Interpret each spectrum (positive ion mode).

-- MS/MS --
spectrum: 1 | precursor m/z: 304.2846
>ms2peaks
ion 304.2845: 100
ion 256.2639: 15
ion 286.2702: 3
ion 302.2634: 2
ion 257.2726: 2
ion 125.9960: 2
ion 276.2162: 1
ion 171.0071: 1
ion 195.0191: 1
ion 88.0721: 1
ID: Likely formula C17H37NO3 ([M+H]+, ion C17H38NO3+). Retention time: 204 s.
Annotated peaks: 304.2845 C17H38NO3+ precursor; 256.2639 C16H34NO+ (CH4O2 lost)

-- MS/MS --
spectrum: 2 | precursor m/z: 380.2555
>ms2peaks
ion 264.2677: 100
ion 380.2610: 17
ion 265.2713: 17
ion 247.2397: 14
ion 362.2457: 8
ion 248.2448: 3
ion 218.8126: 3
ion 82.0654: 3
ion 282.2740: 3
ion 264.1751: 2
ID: Ion formula C18H39NO5P+; adduct and structure open. Retention time: 218 s.

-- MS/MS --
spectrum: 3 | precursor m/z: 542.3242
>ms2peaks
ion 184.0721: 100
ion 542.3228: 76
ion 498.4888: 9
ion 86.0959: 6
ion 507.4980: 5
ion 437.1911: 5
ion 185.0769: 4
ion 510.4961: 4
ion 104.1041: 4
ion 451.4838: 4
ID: Likely formula C28H48NO7P ([M+H]+, ion C28H49NO7P+). Retention time: 221 s.
Annotated peaks: 542.3228 C28H49NO7P+ precursor; 184.0721 C5H15NO4P+; 86.0959 C5H12N+

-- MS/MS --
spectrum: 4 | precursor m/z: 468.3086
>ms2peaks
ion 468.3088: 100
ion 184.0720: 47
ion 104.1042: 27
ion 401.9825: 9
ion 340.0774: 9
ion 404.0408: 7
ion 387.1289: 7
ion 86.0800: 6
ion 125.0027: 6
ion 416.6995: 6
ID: Ion formula C22H47NO7P+; adduct and structure open. Retention time: 222 s.

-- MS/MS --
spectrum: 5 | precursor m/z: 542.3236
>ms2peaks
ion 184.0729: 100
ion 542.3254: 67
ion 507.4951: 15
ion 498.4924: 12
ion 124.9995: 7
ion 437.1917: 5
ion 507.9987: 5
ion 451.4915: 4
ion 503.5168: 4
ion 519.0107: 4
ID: Likely formula C28H48NO7P ([M+H]+, ion C28H49NO7P+). Likely class: Glycerophospholipids. Retention time: 223 s.
Annotated peaks: 542.3254 C28H49NO7P+ precursor; 184.0729 C5H15NO4P+; 124.9995 C2H6O4P+

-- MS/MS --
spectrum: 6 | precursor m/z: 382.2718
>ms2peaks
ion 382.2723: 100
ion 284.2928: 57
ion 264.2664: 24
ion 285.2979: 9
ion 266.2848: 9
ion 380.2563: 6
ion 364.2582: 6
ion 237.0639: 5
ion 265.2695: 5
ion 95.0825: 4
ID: A weak lead: SPBP 18:0;O2, C18H40NO5P, [M+H]+. Retention time: 226 s.
Annotated peaks: 382.2723 C18H41NO5P+ precursor; 364.2582 C18H39NO4P+ (H2O lost); 284.2928 C18H38NO+ (H3PO4 lost)

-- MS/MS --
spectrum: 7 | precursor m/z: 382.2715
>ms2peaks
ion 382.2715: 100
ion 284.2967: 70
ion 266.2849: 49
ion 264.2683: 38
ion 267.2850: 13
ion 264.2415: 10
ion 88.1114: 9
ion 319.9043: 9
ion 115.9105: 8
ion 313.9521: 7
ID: Ion formula C18H41NO5P+; adduct and structure open. Retention time: 227 s.

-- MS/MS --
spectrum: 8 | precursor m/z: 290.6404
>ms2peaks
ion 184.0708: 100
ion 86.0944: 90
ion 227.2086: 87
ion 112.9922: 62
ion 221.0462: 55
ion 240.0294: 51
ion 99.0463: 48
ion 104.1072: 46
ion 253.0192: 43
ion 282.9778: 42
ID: No annotation. Retention time: 227 s.

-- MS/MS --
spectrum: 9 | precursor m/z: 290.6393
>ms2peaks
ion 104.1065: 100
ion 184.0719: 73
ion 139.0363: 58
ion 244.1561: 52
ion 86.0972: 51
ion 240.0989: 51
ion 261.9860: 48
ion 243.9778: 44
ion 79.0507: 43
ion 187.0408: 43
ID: Low-mass fragments fit 86.0972 C5H12N+. Retention time: 229 s.

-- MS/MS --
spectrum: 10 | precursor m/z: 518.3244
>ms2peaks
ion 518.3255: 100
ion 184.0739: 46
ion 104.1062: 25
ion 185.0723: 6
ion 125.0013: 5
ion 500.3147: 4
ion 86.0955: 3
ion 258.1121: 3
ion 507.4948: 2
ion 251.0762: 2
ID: Likely formula C26H48NO7P ([M+H]+, ion C26H49NO7P+). Likely class: Glycerophospholipids. Retention time: 230 s.
Annotated peaks: 518.3255 C26H49NO7P+ precursor; 500.3147 C26H47NO6P+ (H2O lost); 258.1121 C15H16NO3+; 104.1062 C5H14NO+; 86.0955 C5H12N+

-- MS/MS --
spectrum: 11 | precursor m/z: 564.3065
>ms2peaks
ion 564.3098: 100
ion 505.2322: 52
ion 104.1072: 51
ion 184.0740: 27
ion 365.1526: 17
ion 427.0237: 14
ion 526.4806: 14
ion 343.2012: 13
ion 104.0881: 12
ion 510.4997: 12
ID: Precursor loses C3H9N to 505.2322. Low-mass fragments fit 104.1072 C5H14NO+. Retention time: 232 s.

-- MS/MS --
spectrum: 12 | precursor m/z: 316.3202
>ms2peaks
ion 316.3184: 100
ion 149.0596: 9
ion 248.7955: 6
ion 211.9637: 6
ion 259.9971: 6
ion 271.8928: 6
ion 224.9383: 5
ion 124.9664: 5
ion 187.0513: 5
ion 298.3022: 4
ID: Ion formula probably C19H42NO2+. Retention time: 237 s.

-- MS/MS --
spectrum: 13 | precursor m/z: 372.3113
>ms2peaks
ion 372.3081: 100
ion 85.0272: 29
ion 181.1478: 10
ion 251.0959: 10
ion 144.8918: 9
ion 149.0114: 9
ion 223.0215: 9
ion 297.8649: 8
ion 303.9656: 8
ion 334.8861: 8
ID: Ion formula probably C21H42NO4+. Retention time: 239 s.

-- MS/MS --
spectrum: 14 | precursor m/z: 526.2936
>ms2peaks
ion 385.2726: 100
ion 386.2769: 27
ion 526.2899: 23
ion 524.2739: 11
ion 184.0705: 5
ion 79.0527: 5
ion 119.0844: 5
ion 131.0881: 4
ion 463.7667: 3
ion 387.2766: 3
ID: Ion formula C27H45NO7P+; adduct and structure open. Likely class: Glycerophospholipids. A better scan would help confirm this. Retention time: 240 s.
Annotated peaks: 526.2899 C27H45NO7P+ precursor; 385.2726 C25H37O3+; 119.0844 C9H11+; 79.0527 C6H7+

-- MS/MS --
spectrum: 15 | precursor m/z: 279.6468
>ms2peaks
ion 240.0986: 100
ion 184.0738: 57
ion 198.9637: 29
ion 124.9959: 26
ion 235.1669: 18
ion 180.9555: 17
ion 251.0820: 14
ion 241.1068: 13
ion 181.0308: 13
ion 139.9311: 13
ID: Not annotated. Retention time: 241 s.

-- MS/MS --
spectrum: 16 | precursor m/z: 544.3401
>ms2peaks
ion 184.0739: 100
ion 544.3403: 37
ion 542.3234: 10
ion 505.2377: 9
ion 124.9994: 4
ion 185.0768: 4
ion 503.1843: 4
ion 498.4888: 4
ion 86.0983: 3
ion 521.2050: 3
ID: A weak lead: LPC 20:4, C28H50NO7P, [M+H]+. A better scan would help confirm this. Retention time: 246 s.
Annotated peaks: 544.3403 C28H51NO7P+ precursor; 124.9994 C2H6O4P+

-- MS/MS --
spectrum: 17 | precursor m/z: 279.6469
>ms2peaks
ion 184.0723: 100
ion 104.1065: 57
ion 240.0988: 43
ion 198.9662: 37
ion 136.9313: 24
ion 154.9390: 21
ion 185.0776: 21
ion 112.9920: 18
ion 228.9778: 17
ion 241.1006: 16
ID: Unassigned. Retention time: 248 s.

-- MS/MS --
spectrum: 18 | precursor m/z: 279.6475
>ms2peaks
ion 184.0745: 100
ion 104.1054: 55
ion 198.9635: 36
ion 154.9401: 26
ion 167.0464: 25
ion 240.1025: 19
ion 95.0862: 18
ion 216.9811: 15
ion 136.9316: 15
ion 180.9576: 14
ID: No confident match or formula. Retention time: 250 s.

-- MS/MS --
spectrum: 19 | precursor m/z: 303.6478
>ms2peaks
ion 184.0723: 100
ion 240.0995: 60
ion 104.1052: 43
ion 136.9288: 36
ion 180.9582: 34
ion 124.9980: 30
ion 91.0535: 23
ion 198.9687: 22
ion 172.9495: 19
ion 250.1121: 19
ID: Low-mass fragments fit 91.0535 C7H7+. Retention time: 250 s.

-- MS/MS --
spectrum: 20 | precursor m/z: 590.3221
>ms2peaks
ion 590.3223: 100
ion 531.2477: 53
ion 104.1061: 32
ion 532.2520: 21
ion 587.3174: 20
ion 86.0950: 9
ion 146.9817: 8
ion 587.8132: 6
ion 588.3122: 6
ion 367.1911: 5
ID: Probably LPC 22:6, C30H50NO7P, as [M+Na]+. Retention time: 251 s.
Annotated peaks: 590.3223 C30H50NNaO7P+ precursor; 531.2477 C27H41NaO7P+ (C3H9N lost); 146.9817 C2H5NaO4P+; 104.1061 C5H14NO+; 86.0950 C5H12N+

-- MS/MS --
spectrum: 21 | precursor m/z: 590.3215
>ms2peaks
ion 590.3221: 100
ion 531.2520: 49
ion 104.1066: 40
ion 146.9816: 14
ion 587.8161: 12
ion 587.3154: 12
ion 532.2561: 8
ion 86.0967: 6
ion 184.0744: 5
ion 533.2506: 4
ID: Ion formula probably C30H50NNaO7P+. A better scan would help confirm this. Retention time: 252 s.

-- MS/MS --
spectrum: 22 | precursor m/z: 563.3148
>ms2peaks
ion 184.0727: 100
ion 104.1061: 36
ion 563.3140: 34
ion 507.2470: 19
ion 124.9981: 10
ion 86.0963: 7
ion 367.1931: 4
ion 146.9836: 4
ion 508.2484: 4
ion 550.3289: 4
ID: Low-mass fragments fit 104.1061 C5H14NO+, 86.0963 C5H12N+. Retention time: 253 s.

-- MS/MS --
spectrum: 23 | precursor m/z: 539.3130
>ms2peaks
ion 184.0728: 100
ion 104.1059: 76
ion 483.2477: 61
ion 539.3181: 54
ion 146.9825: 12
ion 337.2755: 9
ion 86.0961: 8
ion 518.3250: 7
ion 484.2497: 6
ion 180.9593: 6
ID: Precursor loses C4H8 to 483.2477. Low-mass fragments fit 104.1059 C5H14NO+, 86.0961 C5H12N+. Retention time: 258 s.

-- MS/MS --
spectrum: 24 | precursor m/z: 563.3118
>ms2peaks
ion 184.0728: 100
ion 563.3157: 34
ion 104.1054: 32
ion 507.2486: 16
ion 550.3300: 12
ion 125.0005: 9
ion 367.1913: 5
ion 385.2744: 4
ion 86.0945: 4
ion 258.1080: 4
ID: Precursor loses C4H8 to 507.2486. Low-mass fragments fit 104.1054 C5H14NO+. Retention time: 258 s.

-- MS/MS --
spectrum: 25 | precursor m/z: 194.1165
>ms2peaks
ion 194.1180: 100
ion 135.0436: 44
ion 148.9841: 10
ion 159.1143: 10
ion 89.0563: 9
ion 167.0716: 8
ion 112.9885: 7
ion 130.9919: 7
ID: Ion formula probably C11H16NO2+. Retention time: 260 s.

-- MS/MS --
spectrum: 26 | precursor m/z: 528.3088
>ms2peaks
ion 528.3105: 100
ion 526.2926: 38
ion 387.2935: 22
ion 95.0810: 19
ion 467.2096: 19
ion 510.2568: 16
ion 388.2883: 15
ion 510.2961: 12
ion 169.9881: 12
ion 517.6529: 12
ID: Ion formula C27H47NO7P+; adduct and structure open. A better scan would help confirm this. Retention time: 261 s.

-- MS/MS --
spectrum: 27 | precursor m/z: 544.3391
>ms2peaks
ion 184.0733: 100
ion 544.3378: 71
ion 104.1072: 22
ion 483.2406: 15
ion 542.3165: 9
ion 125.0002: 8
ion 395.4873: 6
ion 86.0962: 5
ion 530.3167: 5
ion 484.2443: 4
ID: A weak lead: LPC 20:4, C28H50NO7P, [M+H]+. Retention time: 263 s.
Annotated peaks: 544.3378 C28H51NO7P+ precursor; 184.0733 C5H15NO4P+; 125.0002 C2H6O4P+; 104.1072 C5H14NO+; 86.0962 C5H12N+

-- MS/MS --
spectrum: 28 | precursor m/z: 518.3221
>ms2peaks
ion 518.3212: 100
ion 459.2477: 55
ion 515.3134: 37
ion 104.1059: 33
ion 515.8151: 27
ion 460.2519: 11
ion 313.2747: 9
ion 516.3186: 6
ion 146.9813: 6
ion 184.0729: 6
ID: Probably LPC 16:0, C24H50NO7P, as [M+Na]+. Retention time: 265 s.
Annotated peaks: 518.3212 C24H50NNaO7P+ precursor; 459.2477 C21H41NaO7P+ (C3H9N lost); 146.9813 C2H5NaO4P+; 104.1059 C5H14NO+

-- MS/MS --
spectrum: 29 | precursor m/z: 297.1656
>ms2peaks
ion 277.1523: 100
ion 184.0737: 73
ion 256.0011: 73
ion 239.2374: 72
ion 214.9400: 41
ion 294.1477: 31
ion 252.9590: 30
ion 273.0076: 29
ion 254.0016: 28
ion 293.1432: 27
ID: Not annotated. Retention time: 266 s.

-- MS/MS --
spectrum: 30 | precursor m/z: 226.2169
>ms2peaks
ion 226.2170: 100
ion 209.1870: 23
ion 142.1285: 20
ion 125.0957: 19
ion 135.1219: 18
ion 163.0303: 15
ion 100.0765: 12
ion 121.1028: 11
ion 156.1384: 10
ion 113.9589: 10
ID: Ion formula probably C14H28NO+. Retention time: 273 s.

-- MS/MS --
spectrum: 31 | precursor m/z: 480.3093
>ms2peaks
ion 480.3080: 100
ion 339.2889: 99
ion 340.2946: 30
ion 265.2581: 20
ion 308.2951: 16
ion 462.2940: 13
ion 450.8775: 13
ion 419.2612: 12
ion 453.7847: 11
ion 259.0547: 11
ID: Ion formula C23H47NO7P+; adduct and structure open. Retention time: 278 s.

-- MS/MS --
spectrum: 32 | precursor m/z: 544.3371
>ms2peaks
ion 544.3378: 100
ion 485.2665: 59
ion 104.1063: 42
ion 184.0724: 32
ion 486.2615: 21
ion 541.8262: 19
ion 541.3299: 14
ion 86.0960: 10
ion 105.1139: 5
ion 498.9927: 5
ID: Ion formula C26H52NNaO7P+; adduct and structure open. A better scan would help confirm this. Retention time: 279 s.

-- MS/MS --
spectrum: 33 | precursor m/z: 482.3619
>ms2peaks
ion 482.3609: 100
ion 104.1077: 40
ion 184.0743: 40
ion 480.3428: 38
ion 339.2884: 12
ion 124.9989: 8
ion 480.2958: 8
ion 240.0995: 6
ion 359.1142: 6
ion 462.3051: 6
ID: Low-mass fragments fit 104.1077 C5H14NO+. Formula candidates: C24H53NO6P+ (score 0.19, explains 50%). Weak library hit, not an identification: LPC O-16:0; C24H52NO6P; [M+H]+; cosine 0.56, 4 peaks. Retention time: 283 s.

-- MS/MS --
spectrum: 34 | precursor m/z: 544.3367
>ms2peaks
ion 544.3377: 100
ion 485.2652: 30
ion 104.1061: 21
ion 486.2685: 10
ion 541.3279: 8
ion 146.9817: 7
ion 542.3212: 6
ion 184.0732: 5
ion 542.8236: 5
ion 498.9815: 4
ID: Probably LPC 18:1, C26H52NO7P, as [M+Na]+. Retention time: 283 s.
Annotated peaks: 544.3377 C26H52NNaO7P+ precursor; 485.2652 C23H43NaO7P+ (C3H9N lost); 146.9817 C2H5NaO4P+; 104.1061 C5H14NO+

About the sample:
Species: Mus musculus
Instrument: maXis
Sample metadata: health: autism spectrum disorder model
Dataset: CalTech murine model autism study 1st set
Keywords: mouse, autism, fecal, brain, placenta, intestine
